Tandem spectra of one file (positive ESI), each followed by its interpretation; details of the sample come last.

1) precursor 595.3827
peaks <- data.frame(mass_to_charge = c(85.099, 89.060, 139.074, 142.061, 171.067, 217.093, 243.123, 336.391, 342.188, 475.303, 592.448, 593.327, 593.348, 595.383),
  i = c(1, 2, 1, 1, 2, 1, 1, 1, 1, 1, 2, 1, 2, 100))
Ion formula probably C31H56NaO9+. A better scan would help confirm this. Elutes at 6.4 min.

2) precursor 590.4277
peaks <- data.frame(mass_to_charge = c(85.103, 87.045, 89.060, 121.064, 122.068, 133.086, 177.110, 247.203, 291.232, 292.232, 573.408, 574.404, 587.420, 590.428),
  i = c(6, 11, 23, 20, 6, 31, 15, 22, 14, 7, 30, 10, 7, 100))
Composition C31H60NO9+; not identified further. A better scan would help confirm this. Elutes at 6.4 min.

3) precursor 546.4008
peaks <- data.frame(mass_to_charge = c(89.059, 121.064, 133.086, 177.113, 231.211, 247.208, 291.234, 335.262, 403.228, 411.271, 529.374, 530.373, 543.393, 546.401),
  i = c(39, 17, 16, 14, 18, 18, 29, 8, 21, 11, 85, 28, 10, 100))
C29H56NO8+; most likely C29H52O8 as [M+NH4]+. No structure assigned. A better scan would help confirm this. Confidence 0.72. Elutes at 6.4 min.
Possible structures for C29H52O8 [M+NH4]+ (probability): CCCCCCCCCc1ccc(OCCOCCOCCOCCOCCOCCOCCO)cc1, p=37%; CC(C)CCCCCCc1ccc(OCCOCCOCCOCCOCCOCCOCCO)cc1, p=7%; CCCCCCCCCc1ccccc1OCCOCCOCCOCCOCCOCCOCCO, p=4%; none of these, p=52%
Peak assignments: 121.064: C8H9O+; 231.211: C17H27+; 529.374: C29H53O8+ (NH3 lost); 546.401: C29H56NO8+ (precursor)

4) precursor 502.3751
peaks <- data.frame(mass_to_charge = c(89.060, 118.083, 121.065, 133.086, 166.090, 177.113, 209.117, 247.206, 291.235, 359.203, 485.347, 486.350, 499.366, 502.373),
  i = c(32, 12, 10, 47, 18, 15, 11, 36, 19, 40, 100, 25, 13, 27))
Ion formula probably C27H52NO7+. Confidence 0.53. Elutes at 6.4 min.
Possible structures for C27H48O7 [M+NH4]+ (probability): CCCCCCCCCc1ccc(OCCOCCOCCOCCOCCOCCO)cc1, p=37%; CCCCCCCCCc1ccccc1OCCOCCOCCOCCOCCOCCO, p=10%; none of these, p=53%
Peak assignments: 121.065: C8H9O+; 209.117: C12H17O3+; 247.206: C17H27O+; 485.347: C27H49O7+ (NH3 lost); 502.373: C27H52NO7+ (precursor)

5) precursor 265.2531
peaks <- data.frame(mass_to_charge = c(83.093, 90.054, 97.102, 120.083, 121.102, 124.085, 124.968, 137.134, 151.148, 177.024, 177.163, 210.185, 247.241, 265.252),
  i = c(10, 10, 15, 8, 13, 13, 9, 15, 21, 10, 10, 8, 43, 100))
Mass differences fit H2O to 247.241. By mass alone: 151.148 C11H19+. Elutes at 6.4 min.

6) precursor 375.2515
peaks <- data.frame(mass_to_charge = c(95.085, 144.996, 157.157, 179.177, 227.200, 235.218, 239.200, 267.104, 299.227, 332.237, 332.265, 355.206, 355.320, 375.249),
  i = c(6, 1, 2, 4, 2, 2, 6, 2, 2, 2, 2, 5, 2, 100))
Ion formula probably C21H36NaO4+. A better scan would help confirm this. Elutes at 6.4 min.

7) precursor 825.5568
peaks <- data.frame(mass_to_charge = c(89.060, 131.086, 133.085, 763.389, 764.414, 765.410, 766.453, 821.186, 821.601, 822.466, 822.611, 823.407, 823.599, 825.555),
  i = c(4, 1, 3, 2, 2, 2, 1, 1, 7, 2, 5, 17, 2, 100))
Ion formula probably C40H82NaO15+. Another ion of the same compound would help confirm this. Elutes at 6.5 min.

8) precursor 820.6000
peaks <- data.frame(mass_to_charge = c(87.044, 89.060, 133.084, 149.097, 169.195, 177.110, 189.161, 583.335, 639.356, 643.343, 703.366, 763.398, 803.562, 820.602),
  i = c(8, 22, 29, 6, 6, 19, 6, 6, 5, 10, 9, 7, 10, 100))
Ion formula probably C40H86NO15+. Elutes at 6.5 min.

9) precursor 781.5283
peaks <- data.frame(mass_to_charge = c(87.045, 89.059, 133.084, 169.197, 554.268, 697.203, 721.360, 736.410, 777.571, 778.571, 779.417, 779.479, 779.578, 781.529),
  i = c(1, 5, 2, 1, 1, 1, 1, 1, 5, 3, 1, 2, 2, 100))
Ion formula probably C38H78NaO14+. Another ion of the same compound would help confirm this. Elutes at 6.5 min.

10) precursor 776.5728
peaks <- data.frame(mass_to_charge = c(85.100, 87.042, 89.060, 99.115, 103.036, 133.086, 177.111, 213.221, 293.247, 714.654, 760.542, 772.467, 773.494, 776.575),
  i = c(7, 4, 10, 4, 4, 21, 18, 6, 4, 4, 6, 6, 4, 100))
Ion formula probably C38H82NO14+. Elutes at 6.5 min.

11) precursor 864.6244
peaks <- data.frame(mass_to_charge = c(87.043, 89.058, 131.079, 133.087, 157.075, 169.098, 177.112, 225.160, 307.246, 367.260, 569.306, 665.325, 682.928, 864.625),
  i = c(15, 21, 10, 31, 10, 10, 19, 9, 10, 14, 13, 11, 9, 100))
Ion formula probably C42H90NO16+. A better scan would help confirm this. Elutes at 6.5 min.

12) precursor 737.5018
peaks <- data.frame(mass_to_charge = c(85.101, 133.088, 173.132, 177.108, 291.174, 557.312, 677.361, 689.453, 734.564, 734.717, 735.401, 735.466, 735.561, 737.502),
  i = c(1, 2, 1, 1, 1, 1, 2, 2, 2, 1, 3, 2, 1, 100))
Ion formula probably C36H74NaO13+. Another ion of the same compound would help confirm this. Elutes at 6.5 min.

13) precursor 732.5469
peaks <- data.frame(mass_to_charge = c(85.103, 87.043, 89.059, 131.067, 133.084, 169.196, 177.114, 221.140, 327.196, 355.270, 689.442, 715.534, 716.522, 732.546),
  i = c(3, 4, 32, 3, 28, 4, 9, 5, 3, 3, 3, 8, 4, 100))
Ion formula probably C36H78NO13+. A better scan would help confirm this. Elutes at 6.5 min.

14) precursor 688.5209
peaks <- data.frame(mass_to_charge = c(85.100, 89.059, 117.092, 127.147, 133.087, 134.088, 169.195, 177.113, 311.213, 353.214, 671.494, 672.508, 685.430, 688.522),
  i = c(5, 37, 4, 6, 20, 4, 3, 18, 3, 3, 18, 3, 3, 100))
C34H74NO12+; most likely C34H70O12 as [M+NH4]+. No structure assigned. Class: Organooxygen compounds. A better scan would help confirm this. Confidence 0.78. Elutes at 6.5 min.
Possible structures for C34H70O12 [M+NH4]+ (probability): CCCCCCCCCCCCOCCOCCOCCOCCOCCOCCOCCOCCOCCOCCOCCO, p=31%; CCCCCCCCCOCCOCCOCCOCCOCCOCCOCCOCCOCCOCCOCCOCCC, p=9%; CCCCCCOCCOCCOCCOCCOCCOCCOCCOCCOCCOCCOCCOCCCCCC, p=3%; none of these, p=57%
Peak assignments: 89.059: C4H9O2+; 117.092: C6H13O2+; 169.195: C12H25+; 177.113: C8H17O4+; 671.494: C34H71O12+ (NH3 lost); 688.522: C34H74NO12+ (precursor)

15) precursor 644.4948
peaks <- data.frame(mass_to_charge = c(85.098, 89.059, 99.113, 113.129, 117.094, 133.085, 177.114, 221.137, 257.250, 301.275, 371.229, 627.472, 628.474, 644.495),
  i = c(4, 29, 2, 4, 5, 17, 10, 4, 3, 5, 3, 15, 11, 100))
Ion formula probably C32H70NO11+. A better scan would help confirm this. Confidence 0.74. Elutes at 6.5 min.
Peak assignments: 89.059: C4H9O2+; 133.085: C6H13O3+; 177.114: C11H15NO+•; 221.137: C10H21O5+; 301.275: C18H37O3+; 644.495: C32H70NO11+ (precursor)

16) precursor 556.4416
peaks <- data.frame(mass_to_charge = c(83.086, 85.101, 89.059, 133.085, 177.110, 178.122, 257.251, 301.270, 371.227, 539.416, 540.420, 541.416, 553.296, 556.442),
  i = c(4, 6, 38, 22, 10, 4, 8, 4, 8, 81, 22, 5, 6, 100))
[M+NH4]+ of C28H58O9; a weak lead is Octaethylene glycol monododecyl ether, CCCCCCCCCCCCOCCOCCOCCOCCOCCOCCOCCOCCO or something close to it. Confidence 0.61. Elutes at 6.5 min.
Possible structures for C28H58O9 [M+NH4]+ (probability): Octaethylene glycol monododecyl ether, CCCCCCCCCCCCOCCOCCOCCOCCOCCOCCOCCOCCO, p=61%; none of these, p=39%
Peak assignments: 83.086: C6H11+; 85.101: C6H13+; 89.059: C4H9O2+; 133.085: C6H13O3+; 178.122: C11H16NO+; 371.227: C16H35O9+ (C12H27N lost); 539.416: C28H59O9+ (NH3 lost); 556.442: C28H62NO9+ (precursor)

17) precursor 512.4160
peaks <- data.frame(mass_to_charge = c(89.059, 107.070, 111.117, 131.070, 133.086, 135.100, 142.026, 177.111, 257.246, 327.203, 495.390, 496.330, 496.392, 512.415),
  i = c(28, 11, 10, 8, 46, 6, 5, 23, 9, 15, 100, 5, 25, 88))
[M+NH4]+ of C26H54O8; a weak lead is Dodecylheptaglycol, CCCCCCCCCCCCOCCOCCOCCOCCOCCOCCOCCO or something close to it. Class: Organooxygen compounds. Confidence 0.65. Elutes at 6.6 min.
Possible structures for C26H54O8 [M+NH4]+ (probability): Dodecylheptaglycol, CCCCCCCCCCCCOCCOCCOCCOCCOCCOCCOCCO, p=65%; none of these, p=35%
Peak assignments: 89.059: C4H9O2+; 107.070: C4H11O3+; 111.117: C8H15+; 131.070: C6H11O3+; 133.086: C6H13O3+; 177.111: C8H17O4+; 257.246: C16H33O2+; 495.390: C26H55O8+ (NH3 lost); 512.415: C26H58NO8+ (precursor)

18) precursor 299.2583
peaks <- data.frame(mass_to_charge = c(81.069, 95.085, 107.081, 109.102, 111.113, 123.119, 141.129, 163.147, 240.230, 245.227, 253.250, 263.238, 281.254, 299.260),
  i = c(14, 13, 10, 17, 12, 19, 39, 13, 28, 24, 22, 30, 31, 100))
Mass differences fit 3 H2O to 245.227. By mass alone: 109.102 C8H13+, 95.085 C7H11+. Elutes at 6.6 min.

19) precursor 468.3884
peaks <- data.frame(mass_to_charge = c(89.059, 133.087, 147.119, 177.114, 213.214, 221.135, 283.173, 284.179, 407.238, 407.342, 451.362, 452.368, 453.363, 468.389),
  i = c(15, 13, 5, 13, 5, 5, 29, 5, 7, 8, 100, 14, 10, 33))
C24H54NO7+; most likely C24H50O7 as [M+NH4]+. No structure assigned. A better scan would help confirm this. Confidence 0.70. Elutes at 6.6 min.
Possible structures for C24H50O7 [M+NH4]+ (probability): Hexaethylene glycol monododecyl ether, CCCCCCCCCCCCOCCOCCOCCOCCOCCOCCO, p=27%; none of these, p=73%
Peak assignments: 283.173: C12H27O7+ (C12H27N lost); 451.362: C24H51O7+ (NH3 lost); 468.389: C24H54NO7+ (precursor)

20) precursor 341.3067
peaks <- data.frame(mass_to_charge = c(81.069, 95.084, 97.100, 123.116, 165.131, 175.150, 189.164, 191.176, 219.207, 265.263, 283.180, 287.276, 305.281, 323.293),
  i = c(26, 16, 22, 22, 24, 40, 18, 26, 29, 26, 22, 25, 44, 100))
Composition C21H41O3+; not identified further. A better scan would help confirm this. Elutes at 6.6 min.

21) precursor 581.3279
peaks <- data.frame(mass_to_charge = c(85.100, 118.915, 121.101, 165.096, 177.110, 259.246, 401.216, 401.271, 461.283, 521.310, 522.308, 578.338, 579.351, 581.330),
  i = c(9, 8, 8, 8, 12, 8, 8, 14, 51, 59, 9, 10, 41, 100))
Ion formula probably C31H49O10+. A better scan would help confirm this. Elutes at 6.7 min.

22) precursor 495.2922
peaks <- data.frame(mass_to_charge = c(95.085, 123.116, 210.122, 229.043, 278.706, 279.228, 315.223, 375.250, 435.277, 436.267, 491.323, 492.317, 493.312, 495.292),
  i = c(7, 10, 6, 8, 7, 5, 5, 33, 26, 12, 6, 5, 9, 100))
Ion formula probably C25H44NaO8+. Elutes at 6.7 min.

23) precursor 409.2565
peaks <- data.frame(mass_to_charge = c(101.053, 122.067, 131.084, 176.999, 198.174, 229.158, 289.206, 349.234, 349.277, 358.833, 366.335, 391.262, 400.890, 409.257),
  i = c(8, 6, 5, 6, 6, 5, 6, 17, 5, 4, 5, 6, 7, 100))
Ion formula probably C21H38NaO6+. A better scan would help confirm this. Elutes at 6.7 min.

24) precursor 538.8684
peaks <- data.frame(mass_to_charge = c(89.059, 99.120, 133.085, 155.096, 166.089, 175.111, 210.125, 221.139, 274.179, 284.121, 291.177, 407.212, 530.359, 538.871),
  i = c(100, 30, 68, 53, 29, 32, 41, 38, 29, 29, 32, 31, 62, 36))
By mass alone: 89.059 C4H9O2+. Possible markers: 89.059 (polyethylene glycol unit). Elutes at 6.7 min.

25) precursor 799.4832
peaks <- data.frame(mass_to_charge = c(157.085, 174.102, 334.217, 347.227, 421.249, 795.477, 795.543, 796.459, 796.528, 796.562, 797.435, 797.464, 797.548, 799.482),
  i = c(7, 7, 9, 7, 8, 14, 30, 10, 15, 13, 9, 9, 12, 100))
By mass alone: 174.102 C10H12N3+. Elutes at 6.7 min.

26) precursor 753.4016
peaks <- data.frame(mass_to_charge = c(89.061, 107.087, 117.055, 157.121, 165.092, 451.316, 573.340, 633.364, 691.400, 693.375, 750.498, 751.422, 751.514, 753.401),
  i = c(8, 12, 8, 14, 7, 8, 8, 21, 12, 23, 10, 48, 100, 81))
By mass alone: 165.092 C10H13O2+, 117.055 C5H9O3+. Elutes at 6.7 min.

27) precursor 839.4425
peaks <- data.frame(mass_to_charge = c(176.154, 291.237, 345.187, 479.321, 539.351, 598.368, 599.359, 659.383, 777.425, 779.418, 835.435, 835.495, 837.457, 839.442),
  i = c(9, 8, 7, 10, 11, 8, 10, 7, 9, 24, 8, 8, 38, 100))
Ion formula probably C41H68NaO16+. A better scan would help confirm this. Confidence 0.75. Elutes at 6.7 min.
Peak assignments: 345.187: C15H30NaO7+; 479.321: C24H47O9+; 539.351: C28H52NaO8+; 599.359: C28H55O13+; 659.383: C30H59O15+ (C11H9NaO lost); 779.418: C39H64NaO14+ (C2H4O2 lost); 839.442: C41H68NaO16+ (precursor)

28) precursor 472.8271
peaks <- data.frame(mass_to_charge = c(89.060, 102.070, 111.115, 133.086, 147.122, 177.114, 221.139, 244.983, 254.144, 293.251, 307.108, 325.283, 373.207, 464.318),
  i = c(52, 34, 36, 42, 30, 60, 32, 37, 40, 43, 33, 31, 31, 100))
By mass alone: 133.086 C6H13O3+, 89.060 C4H9O2+. Possible markers: 133.086 (polyethylene glycol unit), 89.060 (polyethylene glycol unit). Elutes at 6.7 min.

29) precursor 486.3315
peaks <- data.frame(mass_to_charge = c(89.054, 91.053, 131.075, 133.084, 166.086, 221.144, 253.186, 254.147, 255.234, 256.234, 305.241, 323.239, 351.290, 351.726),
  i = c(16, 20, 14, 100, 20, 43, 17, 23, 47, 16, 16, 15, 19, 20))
By mass alone: 91.053 C7H7+. Possible markers: 91.053 (benzyl or tropylium). Elutes at 6.7 min.

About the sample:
Sample origin: Homo sapiens
Mass spectrometer: maXis
Study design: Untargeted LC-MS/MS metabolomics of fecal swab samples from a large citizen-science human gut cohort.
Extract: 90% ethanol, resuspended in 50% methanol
Material: feces
Clinical group: unhealthy (not otherwise specified)
Dataset: AmericanGut3K dataset
Tags: Fecal
